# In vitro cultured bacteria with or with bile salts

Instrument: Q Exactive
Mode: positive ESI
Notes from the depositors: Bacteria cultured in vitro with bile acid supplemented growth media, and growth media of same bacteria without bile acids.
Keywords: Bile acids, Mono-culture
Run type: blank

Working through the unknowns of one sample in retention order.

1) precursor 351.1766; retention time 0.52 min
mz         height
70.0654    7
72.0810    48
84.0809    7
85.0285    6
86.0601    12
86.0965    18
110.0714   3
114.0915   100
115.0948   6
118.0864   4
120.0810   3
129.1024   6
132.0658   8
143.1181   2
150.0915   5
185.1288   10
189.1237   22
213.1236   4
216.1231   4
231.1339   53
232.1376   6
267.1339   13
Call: Ion C14H27N2O8+, likely [M+H]+ of C14H26N2O8; structure open. Estimated probability 0.81.
Ranked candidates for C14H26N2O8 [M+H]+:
- CC(NC(=O)C(NC1OC(CO)C(O)C(O)C1O)C(C)C)C(=O)O (in silico): 10%
- other: 90%
Annotated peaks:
- 267.1339: C13H19N2O4+ (CH8O4 lost)
- 231.1339: C10H19N2O4+ (C4H8O4 lost)
- 216.1231: C10H18NO4+ (C4H9NO4 lost)
- 213.1236: C10H17N2O3+ (C4H10O5 lost)
- 189.1237: C8H17N2O3+ (C6H10O5 lost)
- 185.1288: C9H17N2O2+ (C5H10O6 lost)
- 150.0915: C9H12NO+
- 132.0658: C5H10NO3+
- 129.1024: C6H13N2O+
- 118.0864: C5H12NO2+
- 114.0915: C6H12NO+
- 86.0965: C5H12N+
- 86.0601: C4H8NO+
- 85.0285: C4H5O2+
- 84.0809: C5H10N+
- 72.0810: C4H10N+
- 70.0654: C4H8N+

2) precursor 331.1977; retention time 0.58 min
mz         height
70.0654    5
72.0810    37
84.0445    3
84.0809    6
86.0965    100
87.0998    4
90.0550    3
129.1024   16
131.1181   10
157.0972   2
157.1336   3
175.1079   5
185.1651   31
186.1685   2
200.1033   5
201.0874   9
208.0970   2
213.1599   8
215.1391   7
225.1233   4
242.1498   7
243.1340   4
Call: [M+H]+ of C14H26N4O5; a weak lead is Leu-Gln-Ala, CC(C)CC(N)C(=O)NC(CCC(N)=O)C(=O)NC(C)C(=O)O or something close to it. Estimated probability 0.50.
Annotated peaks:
- 242.1498: C11H20N3O3+ (C3H7NO2 lost)
- 215.1391: C10H19N2O3+ (C4H8N2O2 lost)
- 213.1599: C11H21N2O2+ (C3H6N2O3 lost)
- 201.0874: C8H13N2O4+ (C6H14N2O lost)
- 200.1033: C8H14N3O3+ (C6H13NO2 lost)
- 185.1651: C10H21N2O+ (C4H6N2O4 lost)
- 175.1079: C7H15N2O3+ (C7H12N2O2 lost)
- 131.1181: C6H15N2O+
- 129.1024: C6H13N2O+
- 86.0965: C5H12N+
- 84.0809: C5H10N+
- 72.0810: C4H10N+
- 70.0654: C4H8N+

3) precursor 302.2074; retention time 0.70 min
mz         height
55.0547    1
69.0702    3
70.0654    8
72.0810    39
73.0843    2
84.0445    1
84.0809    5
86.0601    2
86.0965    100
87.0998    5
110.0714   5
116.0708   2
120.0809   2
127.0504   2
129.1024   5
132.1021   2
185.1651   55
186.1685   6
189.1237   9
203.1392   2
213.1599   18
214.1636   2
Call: [M+H]+ of C14H27N3O4; a weak lead is Ile-Val-Ala, CCC(C)C(N)C(=O)NC(C(=O)NC(C)C(=O)O)C(C)C or something close to it. Likely class: Polypeptides. Estimated probability 0.51.
Ranked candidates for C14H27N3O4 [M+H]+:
- Ile-Val-Ala, CCC(C)C(N)C(=O)NC(C(=O)NC(C)C(=O)O)C(C)C: 24%
- Val-Ile-Ala, CCC(C)C(NC(=O)C(N)C(C)C)C(=O)NC(C)C(=O)O: 4%
- Leu-Val-Ala, CC(C)CC(N)C(=O)NC(C(=O)NC(C)C(=O)O)C(C)C: 3%
- other: 69%
Annotated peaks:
- 213.1599: C11H21N2O2+ (C3H7NO2 lost)
- 189.1237: C8H17N2O3+ (C6H11NO lost)
- 185.1651: C10H21N2O+ (C4H7NO3 lost)
- 129.1024: C6H13N2O+ (C8H15NO3 lost)
- 110.0714: C5H8N3+ (C9H20O4 lost)
- 86.0965: C5H12N+
- 84.0809: C5H10N+
- 72.0810: C4H10N+
- 70.0654: C4H8N+

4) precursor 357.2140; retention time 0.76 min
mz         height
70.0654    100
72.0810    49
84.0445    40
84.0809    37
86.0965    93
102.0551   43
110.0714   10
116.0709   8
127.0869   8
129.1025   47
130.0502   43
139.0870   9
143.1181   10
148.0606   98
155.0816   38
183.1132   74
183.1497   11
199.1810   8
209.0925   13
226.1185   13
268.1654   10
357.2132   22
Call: Ion C16H29N4O5+, likely [M+H]+ of C16H28N4O5; structure open. Estimated probability 0.90.
Annotated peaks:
- 357.2132: C16H29N4O5+ precursor
- 268.1654: C13H22N3O3+ (C3H7NO2 lost)
- 226.1185: C10H16N3O3+ (C6H13NO2 lost)
- 209.0925: C10H13N2O3+ (C6H16N2O2 lost)
- 199.1810: C11H23N2O+ (C5H6N2O4 lost)
- 183.1497: C10H19N2O+ (C6H10N2O4 lost)
- 183.1132: C9H15N2O2+ (C7H14N2O3 lost)
- 155.0816: C7H11N2O2+
- 148.0606: C5H10NO4+
- 143.1181: C7H15N2O+
- 139.0870: C7H11N2O+
- 130.0502: C5H8NO3+
- 129.1025: C6H13N2O+
- 127.0869: C6H11N2O+
- 116.0709: C5H10NO2+
- 110.0714: C5H8N3+
- 102.0551: C4H8NO2+
- 86.0965: C5H12N+
- 84.0809: C5H10N+
- 84.0445: C4H6NO+
- 72.0810: C4H10N+
- 70.0654: C4H8N+

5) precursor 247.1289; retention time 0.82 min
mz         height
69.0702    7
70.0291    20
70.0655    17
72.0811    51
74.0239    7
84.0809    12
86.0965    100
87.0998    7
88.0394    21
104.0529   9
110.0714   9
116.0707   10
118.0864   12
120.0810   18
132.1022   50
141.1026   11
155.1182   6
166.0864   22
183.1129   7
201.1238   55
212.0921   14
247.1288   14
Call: Ion C10H19N2O5+, likely [M+H]+ of C10H18N2O5; structure open. Likely class: Carboxylic acids and derivatives. Estimated probability 1.00.
Ranked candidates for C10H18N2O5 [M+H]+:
- Asp-Ile, CCC(C)C(NC(=O)C(N)CC(=O)O)C(=O)O: 30%
- aspartylleucine, CC(C)CC(NC(=O)C(N)CC(=O)O)C(=O)O: 18%
- other: 52%
Annotated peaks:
- 247.1288: C10H19N2O5+ precursor
- 212.0921: C10H14NO4+ (H2O + NH3 lost)
- 201.1238: C9H17N2O3+ (CH2O2 lost)
- 183.1129: C9H15N2O2+ (CH2O2 + H2O lost)
- 166.0864: C9H12NO2+ (CH7NO3 lost)
- 155.1182: C8H15N2O+ (C2H4O4 lost)
- 141.1026: C7H13N2O+ (C3H6O4 lost)
- 132.1022: C6H14NO2+ (C4H5NO3 lost)
- 120.0810: C8H10N+ (C2H9NO5 lost)
- 118.0864: C5H12NO2+ (C5H7NO3 lost)
- 116.0707: C5H10NO2+ (C5H9NO3 lost)
- 88.0394: C3H6NO2+ (C7H13NO3 lost)
- 86.0965: C5H12N+ (C5H7NO5 lost)
- 84.0809: C5H10N+ (C5H9NO5 lost)
- 74.0239: C2H4NO2+ (C8H15NO3 lost)
- 72.0811: C4H10N+ (C6H9NO5 lost)
- 70.0655: C4H8N+ (C6H11NO5 lost)
- 70.0291: C3H4NO+ (C7H15NO4 lost)
- 69.0702: C5H9+ (C5H10N2O5 lost)

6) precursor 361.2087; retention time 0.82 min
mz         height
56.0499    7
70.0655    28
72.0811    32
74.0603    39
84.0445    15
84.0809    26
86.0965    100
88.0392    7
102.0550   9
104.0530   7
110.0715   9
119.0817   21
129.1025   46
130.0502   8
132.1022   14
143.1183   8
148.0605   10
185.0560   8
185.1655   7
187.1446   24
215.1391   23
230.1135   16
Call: Ion C15H29N4O6+, likely [M+H]+ of C15H28N4O6; structure open. Estimated probability 0.76.
Annotated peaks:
- 230.1135: C9H16N3O4+ (C6H13NO2 lost)
- 215.1391: C10H19N2O3+ (C5H10N2O3 lost)
- 187.1446: C9H19N2O2+ (C6H10N2O4 lost)
- 185.1655: C10H21N2O+ (C5H8N2O5 lost)
- 185.0560: C7H9N2O4+ (C8H20N2O2 lost)
- 148.0605: C5H10NO4+
- 143.1183: C7H15N2O+
- 132.1022: C6H14NO2+
- 130.0502: C5H8NO3+
- 129.1025: C6H13N2O+
- 119.0817: C4H11N2O2+
- 110.0715: C5H8N3+
- 102.0550: C4H8NO2+
- 88.0392: C3H6NO2+
- 86.0965: C5H12N+
- 84.0809: C5H10N+
- 84.0445: C4H6NO+
- 74.0603: C3H8NO+
- 72.0811: C4H10N+
- 70.0655: C4H8N+
- 56.0499: C3H6N+

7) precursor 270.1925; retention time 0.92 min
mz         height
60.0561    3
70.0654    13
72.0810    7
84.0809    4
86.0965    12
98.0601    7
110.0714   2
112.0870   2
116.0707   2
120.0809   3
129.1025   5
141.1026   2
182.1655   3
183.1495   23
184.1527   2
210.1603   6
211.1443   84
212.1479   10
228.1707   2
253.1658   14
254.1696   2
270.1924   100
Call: [M+H]+ of C12H23N5O2; a weak lead is cyclo(L-Leu-Arg), CC(C)CC1NC(=O)C(CCCNC(=N)N)NC1=O or something close to it. Likely class: Carboxylic acids and derivatives. Estimated probability 0.51.
Ranked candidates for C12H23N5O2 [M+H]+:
- cyclo(L-Leu-Arg), CC(C)CC1NC(=O)C(CCCNC(=N)N)NC1=O: 36%
- CCC(C)C1NC(=O)C(CCCNC(=N)N)NC1=O (in silico): 8%
- other: 56%
Annotated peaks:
- 270.1924: C12H24N5O2+ precursor
- 253.1658: C12H21N4O2+ (NH3 lost)
- 211.1443: C11H19N2O2+ (CH5N3 lost)
- 210.1603: C11H20N3O+ (CH4N2O lost)
- 183.1495: C10H19N2O+ (C2H5N3O lost)
- 129.1025: C6H13N2O+ (C6H11N3O lost)
- 120.0809: C8H10N+ (C4H14N4O2 lost)
- 98.0601: C5H8NO+ (C7H16N4O lost)
- 86.0965: C5H12N+ (C7H12N4O2 lost)
- 84.0809: C5H10N+ (C7H14N4O2 lost)
- 72.0810: C4H10N+ (C8H14N4O2 lost)
- 70.0654: C4H8N+

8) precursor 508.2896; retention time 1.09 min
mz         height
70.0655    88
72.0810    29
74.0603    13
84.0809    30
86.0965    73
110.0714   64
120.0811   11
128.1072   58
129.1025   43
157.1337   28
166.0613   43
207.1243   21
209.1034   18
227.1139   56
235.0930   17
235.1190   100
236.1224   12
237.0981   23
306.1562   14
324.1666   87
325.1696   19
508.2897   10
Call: Ion C23H38N7O6+, likely [M+H]+ of C23H37N7O6; structure open. Estimated probability 0.84.
Ranked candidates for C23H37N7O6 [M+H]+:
- CC(C)CC(NC(=O)C(C)N)C(=O)N1CCCC1C(=O)NC(Cc1c[nH]cn1)C(=O)NC(C)C(=O)O: 30%
- CCC(C)C(NC(=O)C(C)N)C(=O)N1CCCC1C(=O)NC(Cc1cnc[nH]1)C(=O)NC(C)C(=O)O (in silico): 7%
- other: 63%
Annotated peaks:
- 508.2897: C23H38N7O6+ precursor
- 324.1666: C14H22N5O4+ (C9H16N2O2 lost)
- 306.1562: C14H20N5O3+
- 237.0981: C10H13N4O3+
- 235.1190: C11H15N4O2+
- 235.0930: C8H15N2O6+
- 227.1139: C9H15N4O3+
- 209.1034: C9H13N4O2+
- 207.1243: C10H15N4O+
- 166.0613: C7H8N3O2+
- 157.1337: C8H17N2O+
- 129.1025: C6H13N2O+
- 128.1072: C7H14NO+
- 120.0811: C8H10N+
- 110.0714: C5H8N3+
- 86.0965: C5H12N+
- 84.0809: C5H10N+
- 74.0603: C3H8NO+
- 72.0810: C4H10N+
- 70.0655: C4H8N+

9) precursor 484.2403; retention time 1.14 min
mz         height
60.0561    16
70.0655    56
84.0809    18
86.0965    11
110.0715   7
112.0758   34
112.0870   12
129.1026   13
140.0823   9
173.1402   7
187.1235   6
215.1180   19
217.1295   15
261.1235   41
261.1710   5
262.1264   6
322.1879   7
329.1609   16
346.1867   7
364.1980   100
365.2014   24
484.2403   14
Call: Ion formula probably C21H34N5O8+. Estimated probability 0.58.
Annotated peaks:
- 484.2403: C21H34N5O8+ precursor
- 329.1609: C16H25O7+ (C5H9N5O lost)
- 322.1879: C15H24N5O3+ (C6H10O5 lost)
- 261.1710: C14H21N4O+
- 261.1235: C14H17N2O3+
- 217.1295: C8H17N4O3+
- 215.1180: C13H15N2O+
- 187.1235: C12H15N2+
- 173.1402: C7H17N4O+
- 140.0823: C6H10N3O+
- 129.1026: C6H13N2O+
- 112.0870: C5H10N3+
- 112.0758: C6H10NO+
- 110.0715: C5H8N3+
- 86.0965: C5H12N+
- 84.0809: C5H10N+
- 70.0655: C4H8N+

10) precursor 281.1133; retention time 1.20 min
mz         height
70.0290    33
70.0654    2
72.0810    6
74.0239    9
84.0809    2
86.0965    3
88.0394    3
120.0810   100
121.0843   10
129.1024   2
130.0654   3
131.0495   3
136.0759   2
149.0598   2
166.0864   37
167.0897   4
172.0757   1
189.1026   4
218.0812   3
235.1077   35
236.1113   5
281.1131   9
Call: Tentatively beta-aspartyl-phenylalanine, NC(CC(=O)NC(Cc1ccccc1)C(=O)O)C(=O)O (C13H16N2O5, [M+H]+). Estimated probability 0.62.
Ranked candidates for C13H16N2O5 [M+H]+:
- beta-aspartyl-phenylalanine, NC(CC(=O)NC(Cc1ccccc1)C(=O)O)C(=O)O: 62%
- Asp-Phe, NC(CC(=O)O)C(=O)NC(Cc1ccccc1)C(=O)O: 5%
- other: 33%
Annotated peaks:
- 281.1131: C13H17N2O5+ precursor
- 235.1077: C12H15N2O3+ (CH2O2 lost)
- 189.1026: C11H13N2O+ (C2H4O4 lost)
- 166.0864: C9H12NO2+ (C4H5NO3 lost)
- 120.0810: C8H10N+ (C5H7NO5 lost)
- 74.0239: C2H4NO2+
- 72.0810: C4H10N+
- 70.0290: C3H4NO+

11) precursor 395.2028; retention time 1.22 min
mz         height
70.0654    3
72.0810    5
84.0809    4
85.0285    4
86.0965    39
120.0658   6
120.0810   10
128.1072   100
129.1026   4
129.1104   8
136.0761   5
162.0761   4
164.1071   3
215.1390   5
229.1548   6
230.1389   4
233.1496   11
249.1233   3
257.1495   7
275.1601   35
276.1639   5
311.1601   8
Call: Ion formula probably C16H31N2O9+. Estimated probability 0.64.
Annotated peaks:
- 311.1601: C15H23N2O5+ (CH8O4 lost)
- 275.1601: C12H23N2O5+ (C4H8O4 lost)
- 257.1495: C12H21N2O4+ (C4H10O5 lost)
- 233.1496: C10H21N2O4+ (C6H10O5 lost)
- 230.1389: C11H20NO4+ (C5H11NO5 lost)
- 229.1548: C11H21N2O3+ (C5H10O6 lost)
- 215.1390: C10H19N2O3+ (C6H12O6 lost)
- 162.0761: C6H12NO4+
- 136.0761: C8H10NO+
- 129.1026: C6H13N2O+
- 128.1072: C7H14NO+
- 120.0810: C8H10N+
- 120.0658: C4H10NO3+
- 86.0965: C5H12N+
- 85.0285: C4H5O2+
- 84.0809: C5H10N+
- 72.0810: C4H10N+

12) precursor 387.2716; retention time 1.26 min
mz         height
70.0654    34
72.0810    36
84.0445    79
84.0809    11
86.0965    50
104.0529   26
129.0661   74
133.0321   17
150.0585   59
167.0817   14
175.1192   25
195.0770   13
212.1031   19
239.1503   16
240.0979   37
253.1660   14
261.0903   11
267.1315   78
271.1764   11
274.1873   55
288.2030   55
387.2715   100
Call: [M+H]+ of C17H34N6O4; a weak lead is Ile-Arg-Val, CCC(C)C(N)C(=O)NC(CCCN=C(N)N)C(=O)NC(C(=O)O)C(C)C or something close to it. Likely class: Polypeptides. Estimated probability 0.50.
Annotated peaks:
- 387.2715: C17H35N6O4+ precursor
- 288.2030: C12H26N5O3+ (C5H9NO lost)
- 274.1873: C11H24N5O3+ (C6H11NO lost)
- 271.1764: C12H23N4O3+ (C5H12N2O lost)
- 253.1660: C12H21N4O2+ (C5H14N2O2 lost)
- 239.1503: C11H19N4O2+ (C6H16N2O2 lost)
- 212.1031: C9H14N3O3+ (C8H21N3O lost)
- 195.0770: C9H11N2O3+ (C8H24N4O lost)
- 175.1192: C6H15N4O2+
- 167.0817: C8H11N2O2+
- 129.0661: C5H9N2O2+
- 86.0965: C5H12N+
- 84.0809: C5H10N+
- 84.0445: C4H6NO+
- 72.0810: C4H10N+
- 70.0654: C4H8N+

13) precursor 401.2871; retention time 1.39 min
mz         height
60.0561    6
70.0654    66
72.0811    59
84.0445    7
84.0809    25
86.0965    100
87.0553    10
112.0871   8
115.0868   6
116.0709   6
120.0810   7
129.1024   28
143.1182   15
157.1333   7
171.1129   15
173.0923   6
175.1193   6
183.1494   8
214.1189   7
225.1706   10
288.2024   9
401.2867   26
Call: [M+H]+ of C18H36N6O4; a weak lead is Arg-Ile-Leu, CCC(C)C(NC(=O)C(N)CCCN=C(N)N)C(=O)NC(CC(C)C)C(=O)O or something close to it. Estimated probability 0.51.
Annotated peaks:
- 401.2867: C18H37N6O4+ precursor
- 288.2024: C12H26N5O3+ (C6H11NO lost)
- 225.1706: C11H21N4O+ (C7H16N2O3 lost)
- 214.1189: C9H16N3O3+ (C9H21N3O lost)
- 183.1494: C10H19N2O+
- 175.1193: C6H15N4O2+
- 173.0923: C7H13N2O3+
- 171.1129: C8H15N2O2+
- 157.1333: C8H17N2O+
- 143.1182: C7H15N2O+
- 129.1024: C6H13N2O+
- 120.0810: C8H10N+
- 116.0709: C5H10NO2+
- 115.0868: C5H11N2O+
- 112.0871: C5H10N3+
- 87.0553: C3H7N2O+
- 86.0965: C5H12N+
- 84.0809: C5H10N+
- 84.0445: C4H6NO+
- 72.0811: C4H10N+
- 70.0654: C4H8N+

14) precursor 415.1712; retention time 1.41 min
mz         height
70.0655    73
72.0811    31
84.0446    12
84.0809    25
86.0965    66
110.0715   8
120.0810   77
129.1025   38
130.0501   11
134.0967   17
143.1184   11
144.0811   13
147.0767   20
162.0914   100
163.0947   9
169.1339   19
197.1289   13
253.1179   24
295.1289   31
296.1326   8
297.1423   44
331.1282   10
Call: Losses from the precursor: C6H10O5 to 253.1179. Tentative formulas, best first: C18H27N2O9+, score 0.67. If C18H27N2O9+: main product ions: 331.1282 C17H19N2O5+, 295.1289 C14H19N2O5+, 253.1179 C12H17N2O4+, 197.1289 C10H17N2O2+, 169.1339 C9H17N2O+, 162.0914 C10H12NO+, 147.0767 C5H11N2O3+, 144.0811 C10H10N+, 143.1184 C7H15N2O+, 134.0967 C9H12N+, 130.0501 C5H8NO3+, 129.1025 C6H13N2O+, 120.0810 C8H10N+, 86.0965 C5H12N+, 84.0809 C5H10N+, 84.0446 C4H6NO+, 72.0811 C4H10N+, 70.0655 C4H8N+. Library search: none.

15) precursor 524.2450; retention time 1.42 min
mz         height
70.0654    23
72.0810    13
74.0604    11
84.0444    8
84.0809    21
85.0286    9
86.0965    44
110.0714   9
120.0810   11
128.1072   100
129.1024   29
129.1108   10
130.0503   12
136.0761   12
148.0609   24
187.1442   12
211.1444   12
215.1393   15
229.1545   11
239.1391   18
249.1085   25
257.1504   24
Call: Fragments with one fitting formula: 148.0609 C5H10NO4+, 136.0761 C8H10NO+, 130.0503 C5H8NO3+, 129.1024 C6H13N2O+, 128.1072 C7H14NO+, 120.0810 C8H10N+, 110.0714 C5H8N3+, 86.0965 C5H12N+, 85.0286 C4H5O2+, 84.0809 C5H10N+, 84.0444 C4H6NO+, 74.0604 C3H8NO+, 72.0810 C4H10N+, 70.0654 C4H8N+. Often a marker: 86.0965 (leucine or isoleucine immonium), 84.0809 (lysine or pipecolate immonium), 70.0654 (proline immonium); isomers are possible. Tentative formulas, best first: C21H38N3O12+, score 0.23. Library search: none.

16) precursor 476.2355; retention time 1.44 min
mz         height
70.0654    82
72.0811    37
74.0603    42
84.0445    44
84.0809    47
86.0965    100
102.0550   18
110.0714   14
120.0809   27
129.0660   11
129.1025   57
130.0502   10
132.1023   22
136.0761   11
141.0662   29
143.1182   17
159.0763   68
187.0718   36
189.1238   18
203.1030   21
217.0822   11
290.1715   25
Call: Ion C19H34N5O9+, likely [M+H]+ of C19H33N5O9; structure open. A better scan would help confirm this. Estimated probability 0.77.
Annotated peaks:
- 290.1715: C12H24N3O5+ (C7H10N2O4 lost)
- 217.0822: C8H13N2O5+
- 203.1030: C8H15N2O4+
- 189.1238: C8H17N2O3+
- 187.0718: C7H11N2O4+
- 159.0763: C6H11N2O3+
- 143.1182: C7H15N2O+
- 141.0662: C6H9N2O2+
- 136.0761: C8H10NO+
- 132.1023: C6H14NO2+
- 130.0502: C5H8NO3+
- 129.1025: C6H13N2O+
- 129.0660: C5H9N2O2+
- 120.0809: C8H10N+
- 110.0714: C5H8N3+
- 102.0550: C4H8NO2+
- 86.0965: C5H12N+
- 84.0809: C5H10N+
- 84.0445: C4H6NO+
- 74.0603: C3H8NO+
- 72.0811: C4H10N+
- 70.0654: C4H8N+

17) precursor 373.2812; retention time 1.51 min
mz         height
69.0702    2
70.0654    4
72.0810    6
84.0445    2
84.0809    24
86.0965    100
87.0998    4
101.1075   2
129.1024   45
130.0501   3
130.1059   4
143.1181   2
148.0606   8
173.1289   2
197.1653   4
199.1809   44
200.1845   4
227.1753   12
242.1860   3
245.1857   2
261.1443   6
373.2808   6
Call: Ion C18H37N4O4+, likely [M+H]+ of C18H36N4O4; structure open. Likely class: Polypeptides. Estimated probability 0.98.
Ranked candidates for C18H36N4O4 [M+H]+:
- Lys-Leu-Leu, CC(C)CC(NC(=O)C(CC(C)C)NC(=O)C(N)CCCCN)C(=O)O: 8%
- Lys-Leu-Ile, CCC(C)C(NC(=O)C(CC(C)C)NC(=O)C(N)CCCCN)C(=O)O: 4%
- Lys-Ile-Leu, CCC(C)C(NC(=O)C(N)CCCCN)C(=O)NC(CC(C)C)C(=O)O: 4%
- Lys-Ile-Ile, CCC(C)C(NC(=O)C(NC(=O)C(N)CCCCN)C(C)CC)C(=O)O: 4%
- other: 80%
Annotated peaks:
- 373.2808: C18H37N4O4+ precursor
- 227.1753: C12H23N2O2+ (C6H14N2O2 lost)
- 199.1809: C11H23N2O+ (C7H14N2O3 lost)
- 197.1653: C11H21N2O+ (C7H16N2O3 lost)
- 148.0606: C5H10NO4+
- 129.1024: C6H13N2O+
- 86.0965: C5H12N+
- 84.0809: C5H10N+
- 72.0810: C4H10N+
- 70.0654: C4H8N+

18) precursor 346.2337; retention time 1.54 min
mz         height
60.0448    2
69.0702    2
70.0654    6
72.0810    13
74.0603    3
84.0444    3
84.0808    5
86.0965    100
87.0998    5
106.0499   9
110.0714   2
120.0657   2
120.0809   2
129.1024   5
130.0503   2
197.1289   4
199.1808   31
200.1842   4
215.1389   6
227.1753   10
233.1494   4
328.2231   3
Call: [M+H]+ of C16H31N3O5; a weak lead is Leu-Leu-Thr, CC(C)CC(N)C(=O)NC(CC(C)C)C(=O)NC(C(=O)O)C(C)O or something close to it. Likely class: Polypeptides. Estimated probability 0.51.
Annotated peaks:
- 227.1753: C12H23N2O2+ (C4H9NO3 lost)
- 215.1389: C10H19N2O3+ (C6H13NO2 lost)
- 199.1808: C11H23N2O+ (C5H9NO4 lost)
- 129.1024: C6H13N2O+
- 106.0499: C3H8NO3+
- 86.0965: C5H12N+
- 84.0808: C5H10N+
- 72.0810: C4H10N+
- 70.0654: C4H8N+

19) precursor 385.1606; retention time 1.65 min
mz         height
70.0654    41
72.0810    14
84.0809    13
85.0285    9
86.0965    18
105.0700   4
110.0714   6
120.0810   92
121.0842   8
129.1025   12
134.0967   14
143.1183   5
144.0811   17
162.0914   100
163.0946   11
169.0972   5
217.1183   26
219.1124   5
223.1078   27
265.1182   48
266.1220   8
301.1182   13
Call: Ion C17H25N2O8+, likely [M+H]+ of C17H24N2O8; structure open. Estimated probability 0.79.
Annotated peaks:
- 301.1182: C16H17N2O4+ (CH8O4 lost)
- 265.1182: C13H17N2O4+ (C4H8O4 lost)
- 223.1078: C11H15N2O3+ (C6H10O5 lost)
- 219.1124: C12H15N2O2+ (C5H10O6 lost)
- 217.1183: C9H17N2O4+ (C8H8O4 lost)
- 169.0972: C8H13N2O2+
- 162.0914: C10H12NO+
- 144.0811: C10H10N+
- 143.1183: C7H15N2O+
- 134.0967: C9H12N+
- 129.1025: C6H13N2O+
- 120.0810: C8H10N+
- 105.0700: C8H9+
- 86.0965: C5H12N+
- 85.0285: C4H5O2+
- 84.0809: C5H10N+
- 72.0810: C4H10N+
- 70.0654: C4H8N+

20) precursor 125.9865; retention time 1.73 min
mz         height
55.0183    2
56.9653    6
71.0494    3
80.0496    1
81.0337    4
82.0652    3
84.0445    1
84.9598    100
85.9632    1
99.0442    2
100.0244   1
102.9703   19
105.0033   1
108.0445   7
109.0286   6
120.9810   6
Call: Likely calcium adduct ion: CaC3H4NO2+. Estimated probability 0.65.

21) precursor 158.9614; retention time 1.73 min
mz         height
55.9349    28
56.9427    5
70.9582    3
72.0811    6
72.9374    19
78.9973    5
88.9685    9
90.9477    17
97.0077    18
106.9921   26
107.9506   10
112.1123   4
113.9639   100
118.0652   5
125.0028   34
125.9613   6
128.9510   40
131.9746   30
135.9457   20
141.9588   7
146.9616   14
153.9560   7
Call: Reads as inorganic or metal-containing ion. Estimated probability 0.80.

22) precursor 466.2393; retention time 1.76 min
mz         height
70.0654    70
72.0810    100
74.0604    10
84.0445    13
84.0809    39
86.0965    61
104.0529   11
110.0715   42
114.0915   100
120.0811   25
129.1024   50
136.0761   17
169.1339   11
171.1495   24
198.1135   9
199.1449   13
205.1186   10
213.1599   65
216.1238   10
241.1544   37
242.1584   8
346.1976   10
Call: Ion formula probably C19H36N3O10+. This ion alone may not settle the call. Estimated probability 0.72.
Annotated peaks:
- 346.1976: C15H28N3O6+ (C4H8O4 lost)
- 241.1544: C12H21N2O3+
- 216.1238: C10H18NO4+
- 213.1599: C11H21N2O2+
- 205.1186: C8H17N2O4+
- 199.1449: C10H19N2O2+
- 198.1135: C10H16NO3+
- 171.1495: C9H19N2O+
- 169.1339: C9H17N2O+
- 136.0761: C8H10NO+
- 129.1024: C6H13N2O+
- 120.0811: C8H10N+
- 114.0915: C6H12NO+
- 110.0715: C5H8N3+
- 86.0965: C5H12N+
- 84.0809: C5H10N+
- 84.0445: C4H6NO+
- 74.0604: C3H8NO+
- 72.0810: C4H10N+
- 70.0654: C4H8N+
